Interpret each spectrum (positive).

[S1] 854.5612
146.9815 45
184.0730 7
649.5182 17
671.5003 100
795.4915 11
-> Likely formula C48H82NO8P ([M+Na]+, ion C48H82NNaO8P+). Likely class: Glycerophospholipids. Eluted at 3074 s.
Fragment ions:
  795.4915 = C45H73NaO8P+ (C3H9N lost)
  146.9815 = C2H5NaO4P+

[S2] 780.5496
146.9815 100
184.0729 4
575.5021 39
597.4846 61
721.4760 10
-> Likely formula C42H80NO8P ([M+Na]+, ion C42H80NNaO8P+). Likely class: Glycerophospholipids. Eluted at 3107 s.
Fragment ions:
  721.4760 = C39H71NaO8P+ (C3H9N lost)
  146.9815 = C2H5NaO4P+

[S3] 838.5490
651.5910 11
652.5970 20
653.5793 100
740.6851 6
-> Ion formula probably C46H79NO10P+. The selected precursor is its M+2 isotope peak. Eluted at 3084 s.

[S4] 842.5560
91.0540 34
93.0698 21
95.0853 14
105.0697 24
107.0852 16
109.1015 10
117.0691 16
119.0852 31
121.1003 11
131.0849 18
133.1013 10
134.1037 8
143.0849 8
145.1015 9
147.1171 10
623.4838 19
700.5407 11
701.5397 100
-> Ion formula probably C49H79NO8P+. The selected precursor is its M+2 isotope peak. Eluted at 3126 s.

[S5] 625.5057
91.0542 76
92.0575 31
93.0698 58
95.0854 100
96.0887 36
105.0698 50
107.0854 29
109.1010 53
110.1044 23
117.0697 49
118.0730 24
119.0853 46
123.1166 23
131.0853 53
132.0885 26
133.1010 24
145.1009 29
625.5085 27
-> Ion formula probably C41H67O4+. The selected precursor is its M+2 isotope peak. Eluted at 3124 s.

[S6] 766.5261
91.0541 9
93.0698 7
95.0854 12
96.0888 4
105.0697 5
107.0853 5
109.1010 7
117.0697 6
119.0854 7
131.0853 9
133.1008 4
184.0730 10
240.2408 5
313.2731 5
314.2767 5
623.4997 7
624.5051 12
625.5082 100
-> Ion formula probably C43H75NO8P+. The selected precursor is its M+2 isotope peak. Eluted at 3111 s.

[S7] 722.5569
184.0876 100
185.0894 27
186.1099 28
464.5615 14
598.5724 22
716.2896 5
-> Ion formula probably C39H79NO8P+. The selected precursor is its M+2 isotope peak. Eluted at 3117 s.

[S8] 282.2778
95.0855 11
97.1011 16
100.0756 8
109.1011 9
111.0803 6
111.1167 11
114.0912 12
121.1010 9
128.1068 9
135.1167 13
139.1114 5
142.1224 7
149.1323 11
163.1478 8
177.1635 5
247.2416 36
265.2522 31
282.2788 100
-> Tentatively the lipid FA 18:1 amide (C18H35NO, [M+H]+). Eluted at 3120 s.
Fragment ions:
  282.2788 = precursor
  265.2522 = C18H33O+ (NH3 lost)
  247.2416 = C18H31+ (H2O + NH3 lost)
  149.1323 = C11H17+
  142.1224 = C8H16NO+
  139.1114 = C9H15O+
  135.1167 = C10H15+
  128.1068 = C7H14NO+
  121.1010 = C9H13+
  114.0912 = C6H12NO+
  111.1167 = C8H15+
  111.0803 = C7H11O+
  109.1011 = C8H13+
  100.0756 = C5H10NO+
  97.1011 = C7H13+
  95.0855 = C7H11+

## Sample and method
Source: Mus musculus
MS platform: LTQ Orbitrap Velos
Sample metadata: strain: C57BL/6J; time: 2 days; extract: MPLEx chloroform/methanol, lipid phase; material: brain cortex; treatment: wild-type West Nile virus; method: LC-MS/MS lipidomics, positive mode, C18 150 mm
Study: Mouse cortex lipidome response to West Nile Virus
